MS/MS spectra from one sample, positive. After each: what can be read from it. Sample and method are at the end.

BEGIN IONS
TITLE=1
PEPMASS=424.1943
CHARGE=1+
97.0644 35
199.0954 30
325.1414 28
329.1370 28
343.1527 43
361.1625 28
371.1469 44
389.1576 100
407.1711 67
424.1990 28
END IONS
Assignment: Low-mass fragments fit 97.0644 C6H9O+. Observed at 5.2 min.

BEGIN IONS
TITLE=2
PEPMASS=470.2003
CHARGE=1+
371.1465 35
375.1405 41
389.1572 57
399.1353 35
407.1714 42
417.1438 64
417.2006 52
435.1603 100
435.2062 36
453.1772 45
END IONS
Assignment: No annotation. Observed at 5.2 min.

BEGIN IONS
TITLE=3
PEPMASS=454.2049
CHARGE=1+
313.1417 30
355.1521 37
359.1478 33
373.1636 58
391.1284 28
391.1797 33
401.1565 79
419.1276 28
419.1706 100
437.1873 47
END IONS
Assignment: Not annotated. Observed at 5.3 min.

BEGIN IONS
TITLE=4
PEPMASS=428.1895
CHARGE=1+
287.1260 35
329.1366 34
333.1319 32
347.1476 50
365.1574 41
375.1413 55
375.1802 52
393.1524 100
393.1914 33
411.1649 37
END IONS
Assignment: Unknown. Observed at 5.3 min.

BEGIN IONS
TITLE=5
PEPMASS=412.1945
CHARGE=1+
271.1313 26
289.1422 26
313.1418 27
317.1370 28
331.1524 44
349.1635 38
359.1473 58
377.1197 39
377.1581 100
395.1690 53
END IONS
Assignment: Unassigned. Observed at 5.3 min.

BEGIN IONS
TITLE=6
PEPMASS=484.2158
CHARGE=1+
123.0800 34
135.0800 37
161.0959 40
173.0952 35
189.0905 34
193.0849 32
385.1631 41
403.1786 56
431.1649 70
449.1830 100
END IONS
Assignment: Low-mass fragments fit 135.0800 C9H11O+, 123.0800 C8H11O+. Observed at 5.3 min.

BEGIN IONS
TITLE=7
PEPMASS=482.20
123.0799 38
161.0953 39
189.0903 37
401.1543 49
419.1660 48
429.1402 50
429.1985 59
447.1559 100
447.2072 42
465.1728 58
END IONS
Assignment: Low-mass fragments fit 123.0799 C8H11O+. Observed at 5.3 min.

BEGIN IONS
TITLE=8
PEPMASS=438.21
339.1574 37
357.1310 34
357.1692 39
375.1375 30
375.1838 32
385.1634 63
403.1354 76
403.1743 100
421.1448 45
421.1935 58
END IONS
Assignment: Unknown. Observed at 5.3 min.

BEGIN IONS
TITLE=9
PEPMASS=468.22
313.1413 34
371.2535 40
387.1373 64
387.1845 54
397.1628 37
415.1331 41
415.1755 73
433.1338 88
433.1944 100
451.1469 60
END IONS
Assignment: No confident match or formula. Observed at 5.3 min.

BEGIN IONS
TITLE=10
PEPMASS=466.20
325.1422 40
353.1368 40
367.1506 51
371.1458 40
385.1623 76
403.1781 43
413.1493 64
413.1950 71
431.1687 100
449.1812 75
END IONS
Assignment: Reads as calcium adduct ion (CaC18H38N2O7S+). (p = 0.58). Observed at 5.3 min.

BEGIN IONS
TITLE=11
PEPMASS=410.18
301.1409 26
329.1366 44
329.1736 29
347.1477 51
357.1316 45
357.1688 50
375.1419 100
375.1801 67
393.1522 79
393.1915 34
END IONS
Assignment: Unassigned. Observed at 5.3 min.

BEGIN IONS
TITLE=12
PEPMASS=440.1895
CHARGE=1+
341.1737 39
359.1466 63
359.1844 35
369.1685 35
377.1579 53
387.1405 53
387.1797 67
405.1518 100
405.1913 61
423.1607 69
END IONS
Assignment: Unassigned. Observed at 5.3 min.

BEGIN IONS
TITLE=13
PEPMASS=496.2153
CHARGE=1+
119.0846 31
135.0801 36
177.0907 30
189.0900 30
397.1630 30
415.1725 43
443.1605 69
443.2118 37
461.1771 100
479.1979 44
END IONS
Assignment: Low-mass fragments fit 135.0801 C9H11O+, 119.0846 C9H11+. Observed at 5.3 min.

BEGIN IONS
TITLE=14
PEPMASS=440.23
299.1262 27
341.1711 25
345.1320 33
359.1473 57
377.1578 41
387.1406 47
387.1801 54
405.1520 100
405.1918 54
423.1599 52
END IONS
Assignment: Unassigned. Observed at 5.3 min.

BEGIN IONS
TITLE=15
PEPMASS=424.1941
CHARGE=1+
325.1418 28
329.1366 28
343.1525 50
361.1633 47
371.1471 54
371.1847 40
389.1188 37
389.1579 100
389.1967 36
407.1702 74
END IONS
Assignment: Unknown. Observed at 5.3 min.

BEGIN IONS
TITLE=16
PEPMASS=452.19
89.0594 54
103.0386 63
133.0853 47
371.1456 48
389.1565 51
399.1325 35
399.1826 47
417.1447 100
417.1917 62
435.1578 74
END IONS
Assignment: Low-mass fragments fit 133.0853 C6H13O3+, 103.0386 C4H7O3+, 89.0594 C4H9O2+. Observed at 5.4 min.

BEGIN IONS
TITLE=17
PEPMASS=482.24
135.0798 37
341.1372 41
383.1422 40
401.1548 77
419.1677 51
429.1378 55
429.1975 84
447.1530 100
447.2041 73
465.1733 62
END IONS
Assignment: Low-mass fragments fit 135.0798 C9H11O+. Observed at 5.4 min.

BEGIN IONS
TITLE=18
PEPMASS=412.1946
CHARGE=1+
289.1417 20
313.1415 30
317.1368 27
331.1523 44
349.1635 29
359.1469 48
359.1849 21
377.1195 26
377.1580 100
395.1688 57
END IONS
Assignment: No confident match or formula. Observed at 5.4 min.

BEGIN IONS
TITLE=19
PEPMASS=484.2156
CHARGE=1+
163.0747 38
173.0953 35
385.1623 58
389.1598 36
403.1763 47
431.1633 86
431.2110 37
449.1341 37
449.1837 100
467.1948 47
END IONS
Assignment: No confident match or formula. Observed at 5.4 min.

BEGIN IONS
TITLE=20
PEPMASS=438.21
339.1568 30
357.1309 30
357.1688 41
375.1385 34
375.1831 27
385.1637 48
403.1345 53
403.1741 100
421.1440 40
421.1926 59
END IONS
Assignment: Unknown. Observed at 5.4 min.

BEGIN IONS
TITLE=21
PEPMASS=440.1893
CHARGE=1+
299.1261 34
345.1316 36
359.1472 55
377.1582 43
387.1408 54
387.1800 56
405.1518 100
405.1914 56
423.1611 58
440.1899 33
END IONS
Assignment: No confident match or formula. Observed at 5.4 min.

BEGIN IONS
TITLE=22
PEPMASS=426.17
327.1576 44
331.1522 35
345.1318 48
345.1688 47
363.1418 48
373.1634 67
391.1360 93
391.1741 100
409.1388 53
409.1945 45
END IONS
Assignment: Unknown. Observed at 5.4 min.

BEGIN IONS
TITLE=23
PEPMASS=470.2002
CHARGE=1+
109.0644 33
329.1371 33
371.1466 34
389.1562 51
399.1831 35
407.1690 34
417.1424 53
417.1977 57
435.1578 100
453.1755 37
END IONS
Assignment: Low-mass fragments fit 109.0644 C7H9O+. Observed at 5.5 min.

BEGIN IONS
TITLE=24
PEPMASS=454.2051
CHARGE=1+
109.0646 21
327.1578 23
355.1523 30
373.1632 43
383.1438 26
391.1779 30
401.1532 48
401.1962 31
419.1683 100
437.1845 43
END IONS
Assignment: Low-mass fragments fit 109.0646 C7H9O+. Observed at 5.5 min.

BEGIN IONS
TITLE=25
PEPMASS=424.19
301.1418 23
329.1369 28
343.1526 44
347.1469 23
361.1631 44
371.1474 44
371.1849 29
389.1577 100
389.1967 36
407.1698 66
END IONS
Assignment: Reads as metal adduct ion. (p = 0.72). Observed at 5.5 min.

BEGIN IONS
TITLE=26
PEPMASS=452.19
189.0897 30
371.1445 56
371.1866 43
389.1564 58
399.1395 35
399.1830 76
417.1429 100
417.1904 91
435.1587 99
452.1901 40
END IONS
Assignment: No annotation. Observed at 5.5 min.

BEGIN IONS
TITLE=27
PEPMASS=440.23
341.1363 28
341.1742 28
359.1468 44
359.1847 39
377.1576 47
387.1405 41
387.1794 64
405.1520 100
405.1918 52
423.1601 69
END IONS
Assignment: Not annotated. Observed at 5.5 min.

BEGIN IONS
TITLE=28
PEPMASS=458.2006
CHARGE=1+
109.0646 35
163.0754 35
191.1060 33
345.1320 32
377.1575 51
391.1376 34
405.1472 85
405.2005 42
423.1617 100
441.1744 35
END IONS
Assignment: Low-mass fragments fit 109.0646 C7H9O+. Observed at 5.5 min.

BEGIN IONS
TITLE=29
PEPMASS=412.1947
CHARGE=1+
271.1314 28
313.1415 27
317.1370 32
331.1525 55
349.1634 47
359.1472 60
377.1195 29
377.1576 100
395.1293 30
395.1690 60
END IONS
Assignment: No annotation. Observed at 5.5 min.

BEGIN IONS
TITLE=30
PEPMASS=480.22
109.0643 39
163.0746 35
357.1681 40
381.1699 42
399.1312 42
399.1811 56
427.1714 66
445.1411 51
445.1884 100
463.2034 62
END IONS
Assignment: Low-mass fragments fit 109.0643 C7H9O+. Observed at 5.5 min.

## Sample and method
Source given for the study: environmental samples
Mass spectrometer: Q Exactive
Sample: material: soil dissolved organic matter; method: C18 reverse phase, positive mode, Q Exactive; extract: solid phase extraction (PPL), methanol; setting: Amazon rain-forest soil
Study: Soil DOM
Keywords: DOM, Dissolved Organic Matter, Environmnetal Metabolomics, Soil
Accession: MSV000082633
